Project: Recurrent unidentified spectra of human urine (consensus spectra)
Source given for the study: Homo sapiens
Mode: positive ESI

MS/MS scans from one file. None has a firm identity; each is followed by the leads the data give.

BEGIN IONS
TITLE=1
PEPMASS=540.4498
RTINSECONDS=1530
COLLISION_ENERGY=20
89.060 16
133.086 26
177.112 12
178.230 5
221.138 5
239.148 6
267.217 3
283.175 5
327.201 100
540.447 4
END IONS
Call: Tentatively CCCCCCCCCCCCCCOCCOCCOCCOCCOCCOCCOCCO or a related isomer (C28H58O8, [M+NH4]+).
Structure candidates for C28H58O8 [M+NH4]+, most likely first: CCCCCCCCCCCCCCOCCOCCOCCOCCOCCOCCOCCO, p=0.56 | none of these, p=0.44
Fragment ions: 540.447 C28H62NO8+ (precursor) | 327.201 C14H31O8+ | 283.175 C12H27O7+ | 239.148 C10H23O6+

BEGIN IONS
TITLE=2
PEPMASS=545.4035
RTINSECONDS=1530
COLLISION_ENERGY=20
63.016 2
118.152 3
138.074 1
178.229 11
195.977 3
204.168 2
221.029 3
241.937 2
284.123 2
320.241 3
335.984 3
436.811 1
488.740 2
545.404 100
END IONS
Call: The ion is C28H58NaO8+. Another ion of the same compound would help confirm this.

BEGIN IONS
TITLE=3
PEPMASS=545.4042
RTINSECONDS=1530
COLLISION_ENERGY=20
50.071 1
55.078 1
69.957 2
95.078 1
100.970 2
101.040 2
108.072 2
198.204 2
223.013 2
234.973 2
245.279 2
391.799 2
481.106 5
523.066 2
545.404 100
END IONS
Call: The ion is C28H58NaO8+. Another ion of the same compound would help confirm this.

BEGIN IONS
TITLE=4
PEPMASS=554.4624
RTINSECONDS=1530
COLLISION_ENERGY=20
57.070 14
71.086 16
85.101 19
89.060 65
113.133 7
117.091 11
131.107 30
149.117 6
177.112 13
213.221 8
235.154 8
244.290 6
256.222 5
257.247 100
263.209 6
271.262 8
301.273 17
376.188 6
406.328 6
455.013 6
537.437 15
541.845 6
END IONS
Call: Tentatively CCCCCCCCCCCCCCCOCCOCCOCCOCCOCCOCCOCCO or a related isomer (C29H60O8, [M+NH4]+). Likely class: Organooxygen compounds.
Fragment ions: 537.437 C29H61O8+ (NH3 lost) | 301.273 C18H37O3+ | 257.247 C16H33O2+ | 235.154 C11H23O5+ | 213.221 C14H29O+ | 149.117 C7H17O3+ | 131.107 C7H15O2+ | 117.091 C6H13O2+ | 113.133 C8H17+ | 85.101 C6H13+ | 71.086 C5H11+ | 57.070 C4H9+

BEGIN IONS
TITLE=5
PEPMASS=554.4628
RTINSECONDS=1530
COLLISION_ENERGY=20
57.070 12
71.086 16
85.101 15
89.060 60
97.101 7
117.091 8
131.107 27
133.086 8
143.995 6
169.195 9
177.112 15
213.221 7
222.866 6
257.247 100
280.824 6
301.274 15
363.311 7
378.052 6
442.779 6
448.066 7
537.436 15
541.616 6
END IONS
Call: Tentatively CCCCCCCCCCCCCCCOCCOCCOCCOCCOCCOCCOCCO or a related isomer (C29H60O8, [M+NH4]+). Likely class: Organooxygen compounds.
Fragment ions: 537.436 C29H61O8+ (NH3 lost) | 363.311 C20H43O5+ | 301.274 C18H37O3+ | 257.247 C16H33O2+ | 169.195 C12H25+ | 131.107 C7H15O2+ | 117.091 C6H13O2+ | 97.101 C7H13+ | 85.101 C6H13+ | 71.086 C5H11+ | 57.070 C4H9+

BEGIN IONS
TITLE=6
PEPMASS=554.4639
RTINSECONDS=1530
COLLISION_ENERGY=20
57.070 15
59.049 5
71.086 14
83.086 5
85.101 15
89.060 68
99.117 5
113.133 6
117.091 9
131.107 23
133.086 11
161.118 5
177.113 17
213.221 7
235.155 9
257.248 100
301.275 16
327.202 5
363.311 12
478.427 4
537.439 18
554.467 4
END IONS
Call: Tentatively CCCCCCCCCCCCCCCOCCOCCOCCOCCOCCOCCOCCO or a related isomer (C29H60O8, [M+NH4]+).
Fragment ions: 554.467 C29H64NO8+ (precursor) | 363.311 C20H43O5+ | 327.202 C14H31O8+ | 301.275 C18H37O3+ | 257.248 C16H33O2+ | 235.155 C11H23O5+ | 213.221 C14H29O+ | 161.118 C8H17O3+ | 131.107 C7H15O2+ | 117.091 C6H13O2+ | 113.133 C8H17+ | 99.117 C7H15+ | 85.101 C6H13+ | 83.086 C6H11+ | 71.086 C5H11+ | 59.049 C3H7O+ | 57.070 C4H9+

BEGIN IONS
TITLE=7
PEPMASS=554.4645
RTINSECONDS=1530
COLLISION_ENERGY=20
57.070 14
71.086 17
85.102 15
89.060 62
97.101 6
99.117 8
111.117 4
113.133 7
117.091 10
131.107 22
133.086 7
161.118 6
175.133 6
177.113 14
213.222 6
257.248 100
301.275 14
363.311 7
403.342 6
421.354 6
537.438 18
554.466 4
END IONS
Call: Tentatively CCCCCCCCCCCCCCCOCCOCCOCCOCCOCCOCCOCCO or a related isomer (C29H60O8, [M+NH4]+).
Fragment ions: 554.466 C29H64NO8+ (precursor) | 537.438 C29H61O8+ (NH3 lost) | 421.354 C23H49O6+ | 363.311 C20H43O5+ | 301.275 C18H37O3+ | 257.248 C16H33O2+ | 213.222 C14H29O+ | 175.133 C9H19O3+ | 161.118 C8H17O3+ | 131.107 C7H15O2+ | 117.091 C6H13O2+ | 113.133 C8H17+ | 111.117 C8H15+ | 99.117 C7H15+ | 97.101 C7H13+ | 85.102 C6H13+ | 71.086 C5H11+ | 57.070 C4H9+

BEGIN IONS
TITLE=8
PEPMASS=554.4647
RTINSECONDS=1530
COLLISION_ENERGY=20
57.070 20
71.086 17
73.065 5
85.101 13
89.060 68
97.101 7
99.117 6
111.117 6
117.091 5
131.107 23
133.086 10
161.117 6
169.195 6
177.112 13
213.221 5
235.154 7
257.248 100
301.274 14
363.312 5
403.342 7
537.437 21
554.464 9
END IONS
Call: Ion C29H64NO8+, likely [M+NH4]+ of C29H60O8; structure open. Likely class: Organooxygen compounds.
Structure candidates for C29H60O8 [M+NH4]+, most likely first: CCCCCCCCCCCCOCCOCCOCCOCCOCCOCCOCCOC(C)C, p=0.30 | CCCCCCCCCCCCOCCOCCOCCOCCOCCOCCOCCOCCC (in silico), p=0.06 | none of these, p=0.64
Fragment ions: 554.464 C29H64NO8+ (precursor) | 537.437 C29H61O8+ (NH3 lost) | 363.312 C20H43O5+ | 301.274 C18H37O3+ | 257.248 C16H33O2+ | 235.154 C11H23O5+ | 213.221 C14H29O+ | 169.195 C12H25+ | 161.117 C8H17O3+ | 131.107 C7H15O2+ | 117.091 C6H13O2+ | 111.117 C8H15+ | 99.117 C7H15+ | 97.101 C7H13+ | 85.101 C6H13+ | 73.065 C4H9O+ | 71.086 C5H11+ | 57.070 C4H9+

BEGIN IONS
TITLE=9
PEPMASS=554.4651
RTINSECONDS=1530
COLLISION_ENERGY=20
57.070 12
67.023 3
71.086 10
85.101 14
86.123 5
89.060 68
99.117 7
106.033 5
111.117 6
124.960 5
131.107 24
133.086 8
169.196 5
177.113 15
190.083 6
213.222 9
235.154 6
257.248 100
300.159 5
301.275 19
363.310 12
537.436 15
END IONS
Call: Tentatively CCCCCCCCCCCCCCCOCCOCCOCCOCCOCCOCCOCCO or a related isomer (C29H60O8, [M+NH4]+). Likely class: Organooxygen compounds.
Fragment ions: 537.436 C29H61O8+ (NH3 lost) | 363.310 C20H43O5+ | 301.275 C18H37O3+ | 257.248 C16H33O2+ | 235.154 C11H23O5+ | 213.222 C14H29O+ | 169.196 C12H25+ | 131.107 C7H15O2+ | 111.117 C8H15+ | 99.117 C7H15+ | 85.101 C6H13+ | 71.086 C5H11+ | 57.070 C4H9+

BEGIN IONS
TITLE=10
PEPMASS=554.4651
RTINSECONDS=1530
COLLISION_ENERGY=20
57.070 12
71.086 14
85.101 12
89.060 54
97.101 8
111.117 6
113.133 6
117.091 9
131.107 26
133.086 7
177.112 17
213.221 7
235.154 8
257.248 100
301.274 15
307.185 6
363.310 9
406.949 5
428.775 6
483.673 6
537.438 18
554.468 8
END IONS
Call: Tentatively CCCCCCCCCCCCCCCOCCOCCOCCOCCOCCOCCOCCO or a related isomer (C29H60O8, [M+NH4]+).
Fragment ions: 554.468 C29H64NO8+ (precursor) | 537.438 C29H61O8+ (NH3 lost) | 363.310 C20H43O5+ | 301.274 C18H37O3+ | 257.248 C16H33O2+ | 235.154 C11H23O5+ | 213.221 C14H29O+ | 131.107 C7H15O2+ | 117.091 C6H13O2+ | 113.133 C8H17+ | 111.117 C8H15+ | 97.101 C7H13+ | 85.101 C6H13+ | 71.086 C5H11+ | 57.070 C4H9+

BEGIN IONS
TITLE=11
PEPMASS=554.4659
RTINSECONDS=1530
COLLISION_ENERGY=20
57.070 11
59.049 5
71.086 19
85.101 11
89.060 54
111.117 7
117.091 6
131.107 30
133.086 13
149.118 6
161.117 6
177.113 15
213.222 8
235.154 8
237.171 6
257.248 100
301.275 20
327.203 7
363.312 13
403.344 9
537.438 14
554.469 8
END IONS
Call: Tentatively CCCCCCCCCCCCCCCOCCOCCOCCOCCOCCOCCOCCO or a related isomer (C29H60O8, [M+NH4]+). Likely class: Organooxygen compounds.
Fragment ions: 554.469 C29H64NO8+ (precursor) | 537.438 C29H61O8+ (NH3 lost) | 363.312 C20H43O5+ | 327.203 C14H31O8+ | 301.275 C18H37O3+ | 257.248 C16H33O2+ | 235.154 C11H23O5+ | 213.222 C14H29O+ | 161.117 C8H17O3+ | 149.118 C7H17O3+ | 131.107 C7H15O2+ | 117.091 C6H13O2+ | 111.117 C8H15+ | 85.101 C6H13+ | 71.086 C5H11+ | 59.049 C3H7O+ | 57.070 C4H9+

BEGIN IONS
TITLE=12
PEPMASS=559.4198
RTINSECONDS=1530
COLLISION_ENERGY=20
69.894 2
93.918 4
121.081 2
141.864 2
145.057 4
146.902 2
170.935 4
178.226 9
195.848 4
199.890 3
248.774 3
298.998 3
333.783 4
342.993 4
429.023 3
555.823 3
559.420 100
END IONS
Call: The ion is C29H60NaO8+. Another ion of the same compound would help confirm this.

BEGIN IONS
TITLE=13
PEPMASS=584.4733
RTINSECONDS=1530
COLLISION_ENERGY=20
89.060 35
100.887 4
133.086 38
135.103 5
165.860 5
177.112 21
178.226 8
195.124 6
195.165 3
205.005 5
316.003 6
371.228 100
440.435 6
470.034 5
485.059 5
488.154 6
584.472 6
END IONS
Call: Ion C30H66NO9+, likely [M+NH4]+ of C30H62O9; structure open.
Structure candidates for C30H62O9 [M+NH4]+, most likely first: CCCCCCCCCCCCCCOCCOCCOCCOCCOCCOCCOCCOCCO, p=0.45 | CCCCCCCCCCCCC(C)OCCOCCOCCOCCOCCOCCOCCOCCO (in silico), p=0.03 | none of these, p=0.52
Fragment ions: 584.472 C30H66NO9+ (precursor) | 371.228 C16H35O9+ | 195.124 C8H19O5+ | 177.112 C8H17O4+ | 133.086 C6H13O3+ | 89.060 C4H9O2+

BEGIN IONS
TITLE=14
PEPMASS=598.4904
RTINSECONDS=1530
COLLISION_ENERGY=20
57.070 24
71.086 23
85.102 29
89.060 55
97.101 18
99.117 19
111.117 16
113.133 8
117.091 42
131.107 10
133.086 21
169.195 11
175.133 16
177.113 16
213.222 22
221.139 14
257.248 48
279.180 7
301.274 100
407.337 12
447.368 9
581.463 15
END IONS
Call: Ion C31H68NO9+, likely [M+NH4]+ of C31H64O9; structure open.
Structure candidates for C31H64O9 [M+NH4]+, most likely first: CCCCCCCCCCCCOCCOCCOCCOCCOCCOCCOCCOCCOC(C)C, p=0.09 | CCCCCCCCCCCCOCC(C)OCC(C)OCC(C)OCCOCCOCCOCCOCCO, p=0.04 | none of these, p=0.87
Fragment ions: 581.463 C31H65O9+ (NH3 lost) | 407.337 C22H47O6+ | 301.274 C18H37O3+ | 279.180 C13H27O6+ | 257.248 C16H33O2+ | 213.222 C14H29O+ | 175.133 C9H19O3+ | 169.195 C12H25+ | 131.107 C7H15O2+ | 117.091 C6H13O2+ | 113.133 C8H17+ | 111.117 C8H15+ | 99.117 C7H15+ | 97.101 C7H13+ | 85.102 C6H13+ | 71.086 C5H11+ | 57.070 C4H9+

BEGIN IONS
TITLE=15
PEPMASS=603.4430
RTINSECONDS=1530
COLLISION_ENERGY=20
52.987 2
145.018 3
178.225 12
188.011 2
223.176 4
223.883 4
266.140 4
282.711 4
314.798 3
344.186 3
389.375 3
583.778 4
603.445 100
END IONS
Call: The ion is C31H64NaO9+. Another ion of the same compound would help confirm this.

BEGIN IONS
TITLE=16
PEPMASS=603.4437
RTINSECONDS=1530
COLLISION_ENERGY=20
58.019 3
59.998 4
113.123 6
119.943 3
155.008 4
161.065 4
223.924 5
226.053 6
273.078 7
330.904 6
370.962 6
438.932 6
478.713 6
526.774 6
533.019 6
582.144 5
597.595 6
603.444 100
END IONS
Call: The ion is C31H64NaO9+. Another ion of the same compound would help confirm this.

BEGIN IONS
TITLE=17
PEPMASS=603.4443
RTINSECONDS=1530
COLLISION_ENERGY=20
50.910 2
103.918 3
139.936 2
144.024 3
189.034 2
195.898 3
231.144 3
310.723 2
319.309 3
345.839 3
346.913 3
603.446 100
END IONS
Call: The ion is C31H64NaO9+. Another ion of the same compound would help confirm this.

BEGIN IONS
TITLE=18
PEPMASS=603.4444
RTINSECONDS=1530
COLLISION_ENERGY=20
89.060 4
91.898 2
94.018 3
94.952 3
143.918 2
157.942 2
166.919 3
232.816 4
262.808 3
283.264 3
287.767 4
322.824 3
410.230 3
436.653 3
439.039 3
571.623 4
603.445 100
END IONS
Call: The ion is C31H64NaO9+. Another ion of the same compound would help confirm this.

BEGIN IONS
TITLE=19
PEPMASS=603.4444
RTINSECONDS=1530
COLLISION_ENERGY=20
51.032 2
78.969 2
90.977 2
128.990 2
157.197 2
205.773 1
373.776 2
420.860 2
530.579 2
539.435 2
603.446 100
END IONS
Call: The ion is C31H64NaO9+. Another ion of the same compound would help confirm this.

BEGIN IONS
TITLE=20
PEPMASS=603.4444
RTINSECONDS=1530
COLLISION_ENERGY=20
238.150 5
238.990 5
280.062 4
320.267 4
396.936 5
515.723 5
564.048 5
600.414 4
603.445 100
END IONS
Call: The ion is C31H64NaO9+. Another ion of the same compound would help confirm this.

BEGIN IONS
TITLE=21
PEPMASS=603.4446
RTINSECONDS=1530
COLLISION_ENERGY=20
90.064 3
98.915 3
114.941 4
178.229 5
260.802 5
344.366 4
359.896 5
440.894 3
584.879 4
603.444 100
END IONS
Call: The ion is C31H64NaO9+. Another ion of the same compound would help confirm this.

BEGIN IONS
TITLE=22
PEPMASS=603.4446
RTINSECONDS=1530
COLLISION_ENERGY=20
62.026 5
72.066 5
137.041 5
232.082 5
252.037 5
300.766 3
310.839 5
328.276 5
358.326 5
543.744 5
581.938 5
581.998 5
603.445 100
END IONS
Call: The ion is C31H64NaO9+. Another ion of the same compound would help confirm this.
